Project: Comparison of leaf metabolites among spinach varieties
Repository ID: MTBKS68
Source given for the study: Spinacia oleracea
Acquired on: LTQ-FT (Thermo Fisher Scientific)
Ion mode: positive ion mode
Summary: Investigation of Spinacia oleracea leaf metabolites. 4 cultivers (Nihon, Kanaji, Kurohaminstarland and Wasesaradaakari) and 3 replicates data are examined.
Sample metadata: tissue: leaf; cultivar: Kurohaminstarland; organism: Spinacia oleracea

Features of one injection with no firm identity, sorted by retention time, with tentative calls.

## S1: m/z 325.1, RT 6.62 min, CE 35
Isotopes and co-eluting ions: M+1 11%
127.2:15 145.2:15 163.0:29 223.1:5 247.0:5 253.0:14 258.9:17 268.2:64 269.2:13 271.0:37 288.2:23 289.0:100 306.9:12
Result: Ion formula probably C12H21O10+. This spectrum alone may not be enough to confirm it.

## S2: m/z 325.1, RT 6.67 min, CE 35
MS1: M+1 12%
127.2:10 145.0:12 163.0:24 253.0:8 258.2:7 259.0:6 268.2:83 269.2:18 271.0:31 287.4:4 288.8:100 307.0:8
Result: Ion formula probably C12H21O10+. This spectrum alone may not be enough to confirm it.

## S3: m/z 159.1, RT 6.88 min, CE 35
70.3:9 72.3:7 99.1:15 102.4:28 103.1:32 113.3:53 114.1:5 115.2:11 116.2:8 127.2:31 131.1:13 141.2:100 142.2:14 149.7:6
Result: Ion formula probably C7H15N2O2+. This spectrum alone may not be enough to confirm it.

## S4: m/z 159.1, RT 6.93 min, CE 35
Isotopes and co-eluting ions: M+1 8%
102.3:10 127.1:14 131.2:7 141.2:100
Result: Ion formula probably C7H15N2O2+. This spectrum alone may not be enough to confirm it.

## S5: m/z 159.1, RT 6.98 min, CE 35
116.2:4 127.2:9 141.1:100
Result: Ion formula probably C7H15N2O2+. This spectrum alone may not be enough to confirm it.

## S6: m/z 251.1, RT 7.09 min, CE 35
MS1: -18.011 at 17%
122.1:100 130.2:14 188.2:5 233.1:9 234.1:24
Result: Ion formula probably C8H15N2O5S+. This spectrum alone may not be enough to confirm it.

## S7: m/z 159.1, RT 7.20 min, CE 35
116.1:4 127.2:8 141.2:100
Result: Ion formula probably C7H15N2O2+. This spectrum alone may not be enough to confirm it.

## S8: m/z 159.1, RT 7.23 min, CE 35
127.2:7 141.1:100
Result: Ion formula probably C7H15N2O2+. This spectrum alone may not be enough to confirm it.

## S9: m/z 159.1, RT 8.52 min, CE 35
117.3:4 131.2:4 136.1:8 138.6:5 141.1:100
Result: Ion formula probably C7H15N2O2+. This spectrum alone may not be enough to confirm it.

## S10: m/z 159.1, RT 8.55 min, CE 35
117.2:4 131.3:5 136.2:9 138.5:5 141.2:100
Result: Ion formula probably C7H15N2O2+. This spectrum alone may not be enough to confirm it.

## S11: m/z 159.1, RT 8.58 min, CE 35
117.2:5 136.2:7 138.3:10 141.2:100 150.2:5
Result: Ion formula probably C7H15N2O2+. This spectrum alone may not be enough to confirm it.

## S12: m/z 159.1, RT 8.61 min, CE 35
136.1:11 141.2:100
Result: Ion formula probably C7H15N2O2+. This spectrum alone may not be enough to confirm it.

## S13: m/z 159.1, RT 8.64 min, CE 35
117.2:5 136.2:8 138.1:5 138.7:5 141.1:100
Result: Ion formula probably C7H15N2O2+. This spectrum alone may not be enough to confirm it.

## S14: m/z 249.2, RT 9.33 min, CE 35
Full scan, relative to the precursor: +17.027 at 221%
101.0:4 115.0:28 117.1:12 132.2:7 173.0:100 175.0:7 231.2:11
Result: Ion formula probably C13H29O4+. This spectrum alone may not be enough to confirm it.

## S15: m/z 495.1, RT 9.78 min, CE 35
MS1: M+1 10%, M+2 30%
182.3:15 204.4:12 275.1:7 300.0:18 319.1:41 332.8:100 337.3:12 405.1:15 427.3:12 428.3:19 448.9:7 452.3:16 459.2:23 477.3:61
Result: Ion formula probably C22H23O13+. This spectrum alone may not be enough to confirm it.

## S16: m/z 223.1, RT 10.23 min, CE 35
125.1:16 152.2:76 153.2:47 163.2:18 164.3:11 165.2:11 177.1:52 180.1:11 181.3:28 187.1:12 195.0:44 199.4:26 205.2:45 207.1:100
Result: Ion formula probably C11H15N2O3+. This spectrum alone may not be enough to confirm it.

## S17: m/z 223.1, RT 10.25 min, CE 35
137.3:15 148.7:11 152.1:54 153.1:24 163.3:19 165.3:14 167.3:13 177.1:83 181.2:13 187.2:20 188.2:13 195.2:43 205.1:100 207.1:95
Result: Ion formula probably C11H15N2O3+. This spectrum alone may not be enough to confirm it.

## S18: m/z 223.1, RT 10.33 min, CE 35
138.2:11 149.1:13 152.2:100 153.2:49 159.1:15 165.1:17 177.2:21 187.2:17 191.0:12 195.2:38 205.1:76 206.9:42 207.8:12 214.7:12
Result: Ion formula probably C11H15N2O3+. This spectrum alone may not be enough to confirm it.

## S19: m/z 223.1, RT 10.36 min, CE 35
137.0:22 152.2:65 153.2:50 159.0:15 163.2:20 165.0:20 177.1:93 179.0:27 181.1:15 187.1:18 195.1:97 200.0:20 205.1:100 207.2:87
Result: Ion formula probably C11H15N2O3+. This spectrum alone may not be enough to confirm it.

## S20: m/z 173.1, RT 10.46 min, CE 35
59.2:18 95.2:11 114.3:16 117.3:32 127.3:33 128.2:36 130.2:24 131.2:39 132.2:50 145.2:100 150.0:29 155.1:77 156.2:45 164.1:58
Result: Ion formula probably C8H17N2O2+. This spectrum alone may not be enough to confirm it.

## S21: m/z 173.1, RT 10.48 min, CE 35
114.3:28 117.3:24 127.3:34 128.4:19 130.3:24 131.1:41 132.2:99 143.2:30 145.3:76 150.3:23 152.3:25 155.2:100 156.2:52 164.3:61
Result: Ion formula probably C8H17N2O2+. This spectrum alone may not be enough to confirm it.

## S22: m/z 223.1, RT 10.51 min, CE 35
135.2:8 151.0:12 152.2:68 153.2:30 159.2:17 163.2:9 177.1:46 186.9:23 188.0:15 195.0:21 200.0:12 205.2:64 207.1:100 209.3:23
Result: Ion formula probably C11H15N2O3+. This spectrum alone may not be enough to confirm it.

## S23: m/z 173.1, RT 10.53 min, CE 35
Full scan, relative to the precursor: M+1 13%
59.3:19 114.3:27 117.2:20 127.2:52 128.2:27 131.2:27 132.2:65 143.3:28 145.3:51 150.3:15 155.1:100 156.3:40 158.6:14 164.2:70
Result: Ion formula probably C8H17N2O2+. This spectrum alone may not be enough to confirm it.

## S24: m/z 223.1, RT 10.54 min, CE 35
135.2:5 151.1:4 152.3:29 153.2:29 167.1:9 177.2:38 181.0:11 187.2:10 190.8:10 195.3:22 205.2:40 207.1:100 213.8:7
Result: Ion formula probably C11H15N2O3+. This spectrum alone may not be enough to confirm it.

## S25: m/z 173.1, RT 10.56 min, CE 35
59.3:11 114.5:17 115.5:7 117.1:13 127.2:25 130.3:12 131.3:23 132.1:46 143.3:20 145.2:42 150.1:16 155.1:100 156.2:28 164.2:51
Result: Ion formula probably C8H17N2O2+. This spectrum alone may not be enough to confirm it.

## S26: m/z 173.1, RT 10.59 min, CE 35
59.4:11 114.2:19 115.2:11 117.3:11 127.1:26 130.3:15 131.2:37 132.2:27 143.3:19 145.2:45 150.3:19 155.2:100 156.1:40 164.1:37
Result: Ion formula probably C8H17N2O2+. This spectrum alone may not be enough to confirm it.

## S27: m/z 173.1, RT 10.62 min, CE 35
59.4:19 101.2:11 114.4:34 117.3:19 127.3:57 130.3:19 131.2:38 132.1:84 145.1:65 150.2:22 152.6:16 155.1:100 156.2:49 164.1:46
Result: Ion formula probably C8H17N2O2+. This spectrum alone may not be enough to confirm it.

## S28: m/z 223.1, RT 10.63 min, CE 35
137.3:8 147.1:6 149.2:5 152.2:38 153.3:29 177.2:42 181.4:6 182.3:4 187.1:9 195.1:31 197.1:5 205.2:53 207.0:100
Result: Ion formula probably C11H15N2O3+. This spectrum alone may not be enough to confirm it.

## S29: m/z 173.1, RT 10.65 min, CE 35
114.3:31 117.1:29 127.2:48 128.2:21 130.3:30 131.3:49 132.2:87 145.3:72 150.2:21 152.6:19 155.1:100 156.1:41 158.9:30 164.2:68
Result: Ion formula probably C8H17N2O2+. This spectrum alone may not be enough to confirm it.
